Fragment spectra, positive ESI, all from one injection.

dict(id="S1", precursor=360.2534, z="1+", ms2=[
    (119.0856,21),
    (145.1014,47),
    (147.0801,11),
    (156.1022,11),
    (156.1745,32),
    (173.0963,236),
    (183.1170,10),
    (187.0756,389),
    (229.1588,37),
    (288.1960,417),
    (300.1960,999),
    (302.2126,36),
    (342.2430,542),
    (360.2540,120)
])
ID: Fragments with one fitting formula: 173.0963 C12H13O+. Observed at 3.4 min.

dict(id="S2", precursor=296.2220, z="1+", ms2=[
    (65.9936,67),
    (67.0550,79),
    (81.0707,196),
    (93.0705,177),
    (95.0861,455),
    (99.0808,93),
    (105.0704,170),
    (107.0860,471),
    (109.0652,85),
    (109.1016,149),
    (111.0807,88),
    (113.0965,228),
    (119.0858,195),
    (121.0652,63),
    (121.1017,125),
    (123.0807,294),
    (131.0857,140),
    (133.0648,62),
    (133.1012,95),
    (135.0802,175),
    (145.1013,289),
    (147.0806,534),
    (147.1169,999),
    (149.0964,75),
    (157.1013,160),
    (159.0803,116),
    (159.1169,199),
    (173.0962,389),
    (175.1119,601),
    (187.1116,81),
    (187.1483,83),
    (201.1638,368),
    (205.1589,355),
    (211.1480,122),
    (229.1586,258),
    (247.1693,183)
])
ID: Fragments with one fitting formula: 147.1169 C11H15+, 107.0860 C8H11+, 95.0861 C7H11+. Observed at 3.4 min.

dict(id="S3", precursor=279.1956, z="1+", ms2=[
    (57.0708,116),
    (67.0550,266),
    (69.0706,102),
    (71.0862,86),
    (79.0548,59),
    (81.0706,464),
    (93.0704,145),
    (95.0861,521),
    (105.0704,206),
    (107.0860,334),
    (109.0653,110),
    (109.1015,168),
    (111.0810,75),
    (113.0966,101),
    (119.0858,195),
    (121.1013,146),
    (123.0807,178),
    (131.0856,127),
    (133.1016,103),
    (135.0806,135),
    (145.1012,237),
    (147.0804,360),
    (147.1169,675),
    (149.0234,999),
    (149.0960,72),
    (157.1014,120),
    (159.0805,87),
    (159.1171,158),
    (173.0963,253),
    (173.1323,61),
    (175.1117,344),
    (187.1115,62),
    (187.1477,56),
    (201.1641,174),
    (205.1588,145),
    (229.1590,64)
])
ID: Fragments with one fitting formula: 107.0860 C8H11+, 95.0861 C7H11+, 81.0706 C6H9+. Observed at 3.4 min.

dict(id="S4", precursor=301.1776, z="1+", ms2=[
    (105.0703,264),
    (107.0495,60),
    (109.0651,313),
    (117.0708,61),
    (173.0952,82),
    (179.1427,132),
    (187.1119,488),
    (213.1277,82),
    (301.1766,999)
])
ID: Fragments with one fitting formula: 109.0651 C7H9O+, 107.0495 C7H7O+, 105.0703 C8H9+. Observed at 3.4 min.

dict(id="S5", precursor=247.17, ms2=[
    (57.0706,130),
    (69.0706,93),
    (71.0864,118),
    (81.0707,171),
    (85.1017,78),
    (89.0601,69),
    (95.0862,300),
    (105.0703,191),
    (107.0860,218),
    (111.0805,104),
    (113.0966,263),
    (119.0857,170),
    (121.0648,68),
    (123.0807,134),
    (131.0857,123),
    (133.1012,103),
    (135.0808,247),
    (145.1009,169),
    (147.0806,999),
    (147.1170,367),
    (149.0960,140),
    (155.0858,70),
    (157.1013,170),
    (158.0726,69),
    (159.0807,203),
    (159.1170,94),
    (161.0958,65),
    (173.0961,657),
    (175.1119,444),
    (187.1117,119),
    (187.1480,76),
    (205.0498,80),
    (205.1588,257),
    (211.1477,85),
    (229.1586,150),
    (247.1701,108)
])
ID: Fragments with one fitting formula: 147.1170 C11H15+, 147.0806 C10H11O+, 95.0862 C7H11+. Observed at 3.4 min.

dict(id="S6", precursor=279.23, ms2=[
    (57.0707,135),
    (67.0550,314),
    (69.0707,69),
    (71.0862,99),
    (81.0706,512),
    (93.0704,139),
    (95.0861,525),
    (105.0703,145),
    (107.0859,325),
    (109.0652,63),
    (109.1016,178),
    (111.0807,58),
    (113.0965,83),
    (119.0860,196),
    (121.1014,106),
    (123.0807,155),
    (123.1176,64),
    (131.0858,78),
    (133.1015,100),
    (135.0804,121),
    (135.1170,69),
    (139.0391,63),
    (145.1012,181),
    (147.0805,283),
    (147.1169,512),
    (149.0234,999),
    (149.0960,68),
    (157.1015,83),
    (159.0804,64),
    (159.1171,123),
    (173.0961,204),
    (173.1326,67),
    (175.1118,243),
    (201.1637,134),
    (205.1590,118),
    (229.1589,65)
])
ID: Fragments with one fitting formula: 113.0965 C7H13O+, 71.0862 C5H11+. Observed at 3.4 min.

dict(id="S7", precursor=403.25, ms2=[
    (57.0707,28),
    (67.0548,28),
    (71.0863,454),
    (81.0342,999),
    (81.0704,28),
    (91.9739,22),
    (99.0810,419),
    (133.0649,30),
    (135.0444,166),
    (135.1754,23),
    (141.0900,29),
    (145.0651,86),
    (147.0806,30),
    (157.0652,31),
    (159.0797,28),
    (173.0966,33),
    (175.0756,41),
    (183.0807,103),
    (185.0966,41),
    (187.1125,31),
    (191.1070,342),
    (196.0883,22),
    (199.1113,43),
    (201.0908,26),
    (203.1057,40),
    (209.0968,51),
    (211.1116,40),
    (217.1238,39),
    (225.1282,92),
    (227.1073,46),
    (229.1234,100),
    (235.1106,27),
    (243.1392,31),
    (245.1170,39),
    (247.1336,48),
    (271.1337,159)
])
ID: Fragments with one fitting formula: 99.0810 C6H11O+, 81.0342 C5H5O+. Observed at 3.4 min.

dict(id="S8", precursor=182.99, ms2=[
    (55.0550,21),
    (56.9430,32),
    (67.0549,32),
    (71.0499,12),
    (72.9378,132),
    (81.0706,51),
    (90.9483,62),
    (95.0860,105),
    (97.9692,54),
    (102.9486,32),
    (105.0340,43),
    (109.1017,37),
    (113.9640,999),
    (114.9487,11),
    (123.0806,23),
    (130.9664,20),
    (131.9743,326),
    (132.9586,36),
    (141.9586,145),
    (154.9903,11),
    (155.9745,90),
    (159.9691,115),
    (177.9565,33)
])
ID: Likely inorganic or metal-containing ion. Confidence 0.80. Observed at 3.5 min.

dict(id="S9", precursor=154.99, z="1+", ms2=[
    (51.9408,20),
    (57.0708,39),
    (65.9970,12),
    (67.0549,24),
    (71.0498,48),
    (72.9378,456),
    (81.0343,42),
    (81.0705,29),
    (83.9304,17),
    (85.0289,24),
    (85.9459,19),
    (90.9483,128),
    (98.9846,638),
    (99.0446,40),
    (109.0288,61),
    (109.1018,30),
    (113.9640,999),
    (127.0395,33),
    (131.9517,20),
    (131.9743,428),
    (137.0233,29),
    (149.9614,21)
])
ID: Likely inorganic or metal-containing ion. Confidence 0.80. Observed at 3.5 min.

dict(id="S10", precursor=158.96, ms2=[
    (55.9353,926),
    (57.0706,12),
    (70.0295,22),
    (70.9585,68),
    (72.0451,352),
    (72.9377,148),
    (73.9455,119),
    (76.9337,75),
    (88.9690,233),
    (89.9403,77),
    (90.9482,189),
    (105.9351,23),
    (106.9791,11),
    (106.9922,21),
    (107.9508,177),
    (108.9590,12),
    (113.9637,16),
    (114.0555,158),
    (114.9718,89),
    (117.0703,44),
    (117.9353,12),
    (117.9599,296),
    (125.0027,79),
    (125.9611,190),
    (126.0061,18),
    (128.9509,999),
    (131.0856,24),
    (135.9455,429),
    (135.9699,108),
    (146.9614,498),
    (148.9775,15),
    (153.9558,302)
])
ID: Likely inorganic or metal-containing ion. Confidence 0.80. Observed at 3.5 min.

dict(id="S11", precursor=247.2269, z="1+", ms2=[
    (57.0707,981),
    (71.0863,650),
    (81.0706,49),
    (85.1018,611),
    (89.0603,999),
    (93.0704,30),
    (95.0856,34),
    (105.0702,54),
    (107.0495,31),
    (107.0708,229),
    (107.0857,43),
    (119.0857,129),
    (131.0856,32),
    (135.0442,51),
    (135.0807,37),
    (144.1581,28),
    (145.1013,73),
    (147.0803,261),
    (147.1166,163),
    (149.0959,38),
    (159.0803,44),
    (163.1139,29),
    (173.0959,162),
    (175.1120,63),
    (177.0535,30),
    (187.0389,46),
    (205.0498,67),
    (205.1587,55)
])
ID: Fragments with one fitting formula: 107.0708 C4H11O3+, 89.0603 C4H9O2+, 85.1018 C6H13+. Possible markers: 89.0603 (polyethylene glycol unit). Observed at 3.5 min.

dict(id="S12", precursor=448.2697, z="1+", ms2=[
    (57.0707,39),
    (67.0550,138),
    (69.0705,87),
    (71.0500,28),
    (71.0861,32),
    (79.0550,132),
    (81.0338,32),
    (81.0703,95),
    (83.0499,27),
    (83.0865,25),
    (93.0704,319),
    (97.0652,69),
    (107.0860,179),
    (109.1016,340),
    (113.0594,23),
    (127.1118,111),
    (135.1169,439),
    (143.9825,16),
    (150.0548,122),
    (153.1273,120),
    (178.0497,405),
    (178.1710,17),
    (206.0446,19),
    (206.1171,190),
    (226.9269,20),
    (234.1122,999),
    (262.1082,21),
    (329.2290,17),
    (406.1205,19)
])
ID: Fragments with one fitting formula: 135.1169 C10H15+, 109.1016 C8H13+, 93.0704 C7H9+. Observed at 3.5 min.

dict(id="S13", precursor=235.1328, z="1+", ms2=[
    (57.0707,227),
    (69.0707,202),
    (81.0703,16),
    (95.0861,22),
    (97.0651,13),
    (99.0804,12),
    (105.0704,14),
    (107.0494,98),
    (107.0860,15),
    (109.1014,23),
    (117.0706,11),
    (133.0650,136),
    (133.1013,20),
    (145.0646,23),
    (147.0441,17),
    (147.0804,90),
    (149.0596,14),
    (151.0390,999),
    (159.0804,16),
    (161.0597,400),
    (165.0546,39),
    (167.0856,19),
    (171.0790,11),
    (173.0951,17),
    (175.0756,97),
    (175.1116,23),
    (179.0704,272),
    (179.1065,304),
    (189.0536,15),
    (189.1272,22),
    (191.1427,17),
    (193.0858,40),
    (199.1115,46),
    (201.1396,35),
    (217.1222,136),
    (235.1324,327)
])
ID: Fragments with one fitting formula: 133.0650 C9H9O+, 107.0494 C7H7O+. Observed at 3.5 min.

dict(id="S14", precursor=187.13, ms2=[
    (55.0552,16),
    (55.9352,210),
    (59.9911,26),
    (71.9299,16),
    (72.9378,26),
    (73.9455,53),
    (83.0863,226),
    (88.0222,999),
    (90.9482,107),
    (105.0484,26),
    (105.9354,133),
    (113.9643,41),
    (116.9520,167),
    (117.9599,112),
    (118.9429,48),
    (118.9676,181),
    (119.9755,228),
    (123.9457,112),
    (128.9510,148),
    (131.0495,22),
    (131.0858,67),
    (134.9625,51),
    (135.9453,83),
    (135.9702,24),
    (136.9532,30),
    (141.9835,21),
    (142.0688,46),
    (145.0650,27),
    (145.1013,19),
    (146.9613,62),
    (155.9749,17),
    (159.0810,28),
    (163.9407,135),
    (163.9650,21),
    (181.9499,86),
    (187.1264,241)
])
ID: Likely inorganic or metal-containing ion. Confidence 0.80. Observed at 3.5 min.

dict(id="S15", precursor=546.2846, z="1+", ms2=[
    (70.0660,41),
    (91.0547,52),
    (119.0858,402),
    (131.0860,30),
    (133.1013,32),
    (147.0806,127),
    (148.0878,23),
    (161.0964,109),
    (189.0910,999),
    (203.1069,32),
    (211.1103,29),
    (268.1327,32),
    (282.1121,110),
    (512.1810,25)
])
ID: Fragments with one fitting formula: 161.0964 C11H13O+, 147.0806 C10H11O+, 119.0858 C9H11+. Observed at 3.6 min.

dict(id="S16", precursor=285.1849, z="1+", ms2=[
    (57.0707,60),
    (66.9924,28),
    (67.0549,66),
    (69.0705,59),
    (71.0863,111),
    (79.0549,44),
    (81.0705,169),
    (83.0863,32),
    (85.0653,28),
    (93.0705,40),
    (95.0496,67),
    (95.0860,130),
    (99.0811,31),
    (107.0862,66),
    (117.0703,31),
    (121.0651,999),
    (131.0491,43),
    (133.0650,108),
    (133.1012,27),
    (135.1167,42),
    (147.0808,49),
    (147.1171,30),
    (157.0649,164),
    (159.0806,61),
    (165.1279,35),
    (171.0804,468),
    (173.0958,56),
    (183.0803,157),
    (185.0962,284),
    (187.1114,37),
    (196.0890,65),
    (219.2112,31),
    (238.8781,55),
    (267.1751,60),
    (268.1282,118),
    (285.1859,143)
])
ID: Fragments with one fitting formula: 157.0649 C11H9O+, 121.0651 C8H9O+, 81.0705 C6H9+. Observed at 3.6 min.

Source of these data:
Sample origin: Penicillium sp.
MS platform: Q-Exactive Plus
Preparation in this study: Q-Exactive Plus, data-dependent MS2, positive mode.
Method: Q-Exactive Plus, ddMS2, positive mode
Medium: potato dextrose broth, SPE-depleted
Data set: Penicillium sp SPE DepletedMedia
Accession: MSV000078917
